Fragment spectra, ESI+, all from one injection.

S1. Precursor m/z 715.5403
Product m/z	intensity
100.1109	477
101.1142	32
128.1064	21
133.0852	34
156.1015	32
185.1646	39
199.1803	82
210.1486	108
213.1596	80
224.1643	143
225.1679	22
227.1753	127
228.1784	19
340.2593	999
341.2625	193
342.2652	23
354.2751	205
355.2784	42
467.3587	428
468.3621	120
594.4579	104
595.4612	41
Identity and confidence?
Best ion formula, uncertain: C40H71N6O5+. Confidence 0.65. Eluted at 8.8 min.
Peak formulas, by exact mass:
  100.1109 = C6H14N+
  199.1803 = C11H23N2O+
  210.1486 = C12H20NO2+
  213.1596 = C11H21N2O2+
  224.1643 = C13H22NO2+
  227.1753 = C12H23N2O2+

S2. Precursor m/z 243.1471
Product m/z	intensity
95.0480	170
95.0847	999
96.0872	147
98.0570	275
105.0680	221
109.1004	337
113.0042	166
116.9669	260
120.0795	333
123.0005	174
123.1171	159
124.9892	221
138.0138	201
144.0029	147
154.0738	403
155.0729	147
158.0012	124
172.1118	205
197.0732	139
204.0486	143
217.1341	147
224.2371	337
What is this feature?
Best ion formula, uncertain: C15H19N2O+. A better scan would help confirm this. Much of the strong signal is not assigned to this ion. Eluted at 8.7 min.

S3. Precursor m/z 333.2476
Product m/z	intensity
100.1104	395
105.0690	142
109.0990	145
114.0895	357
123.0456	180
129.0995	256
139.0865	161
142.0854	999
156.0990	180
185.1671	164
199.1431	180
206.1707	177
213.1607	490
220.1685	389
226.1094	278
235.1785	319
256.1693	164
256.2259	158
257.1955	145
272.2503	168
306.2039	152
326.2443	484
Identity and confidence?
Small ions: 100.1104 C6H14N+. Eluted at 8.4 min.

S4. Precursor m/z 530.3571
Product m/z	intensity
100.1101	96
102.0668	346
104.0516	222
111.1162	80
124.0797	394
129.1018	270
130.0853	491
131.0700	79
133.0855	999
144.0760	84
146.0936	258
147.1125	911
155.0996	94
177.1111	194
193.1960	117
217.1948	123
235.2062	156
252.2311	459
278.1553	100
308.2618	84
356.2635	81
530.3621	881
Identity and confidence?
Best ion formula, uncertain: C27H52N3O5S+. Confidence 0.65. Eluted at 8.9 min.
Chance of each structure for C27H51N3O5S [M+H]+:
  CCCCCCC=CCCCCCC(O)CC(=O)NC(CCSC)C(=O)NC(CCCCN)C(=O)O (in silico), p=19%
  not listed, p=81%
Peak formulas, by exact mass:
  100.1101 = C6H14N+
  104.0516 = C4H10NS+
  111.1162 = C8H15+
  129.1018 = C6H13N2O+
  130.0853 = C6H12NO2+
  131.0700 = C6H11O3+
  144.0760 = C5H10N3O2+
  147.1125 = C6H15N2O2+
  193.1960 = C14H25+
  235.2062 = C16H27O+
  252.2311 = C16H30NO+
  530.3621 = C27H52N3O5S+ (precursor)

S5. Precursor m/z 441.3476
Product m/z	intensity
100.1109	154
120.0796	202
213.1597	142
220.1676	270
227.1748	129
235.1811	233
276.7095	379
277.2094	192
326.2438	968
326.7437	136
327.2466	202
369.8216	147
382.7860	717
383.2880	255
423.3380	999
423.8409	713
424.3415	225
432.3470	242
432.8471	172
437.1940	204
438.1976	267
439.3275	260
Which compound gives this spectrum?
Mass differences fit H2O to 423.3380. Small ions: 100.1109 C6H14N+. Eluted at 8.7 min.

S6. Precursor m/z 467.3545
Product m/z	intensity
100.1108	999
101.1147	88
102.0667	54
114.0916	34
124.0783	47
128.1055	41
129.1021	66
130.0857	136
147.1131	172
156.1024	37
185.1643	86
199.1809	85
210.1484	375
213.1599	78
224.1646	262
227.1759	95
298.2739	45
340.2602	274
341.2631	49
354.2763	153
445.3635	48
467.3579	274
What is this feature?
Best ion formula, uncertain: C25H47N4O4+. Confidence 0.65. Eluted at 8.4 min.
Peak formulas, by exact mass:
  100.1108 = C6H14N+
  102.0667 = C3H8N3O+
  128.1055 = C7H14NO+
  129.1021 = C6H13N2O+
  130.0857 = C6H12NO2+
  147.1131 = C6H15N2O2+
  185.1643 = C10H21N2O+
  199.1809 = C11H23N2O+
  210.1484 = C12H20NO2+
  213.1599 = C11H21N2O2+
  224.1646 = C13H22NO2+
  298.2739 = C18H36NO2+ (C7H11N3O2 lost)
  467.3579 = C25H47N4O4+ (precursor)

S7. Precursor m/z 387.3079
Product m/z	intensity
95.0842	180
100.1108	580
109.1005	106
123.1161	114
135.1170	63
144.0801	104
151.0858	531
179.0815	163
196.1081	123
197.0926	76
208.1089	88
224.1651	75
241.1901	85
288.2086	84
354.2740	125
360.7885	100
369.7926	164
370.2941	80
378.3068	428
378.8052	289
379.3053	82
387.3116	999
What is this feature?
Small ions: 135.1170 C10H15+, 100.1108 C6H14N+. Eluted at 8.7 min.

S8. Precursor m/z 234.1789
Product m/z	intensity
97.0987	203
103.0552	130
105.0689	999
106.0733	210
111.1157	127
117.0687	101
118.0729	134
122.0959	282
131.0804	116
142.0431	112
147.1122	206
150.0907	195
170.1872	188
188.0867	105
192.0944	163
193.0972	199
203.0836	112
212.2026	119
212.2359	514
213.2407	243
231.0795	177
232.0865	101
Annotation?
Small ions: 111.1157 C8H15+, 97.0987 C7H13+. Eluted at 8.5 min.

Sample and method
Organism or sample type: Photorhabdus or Xenorhabdus
MS platform: impact
Preparation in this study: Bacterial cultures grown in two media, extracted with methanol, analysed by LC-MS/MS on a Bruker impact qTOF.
Method: Bruker impact qTOF LC-MS/MS
Material: bacterial culture extract
Extract: methanol
Project: PhotoXeno Thai screen
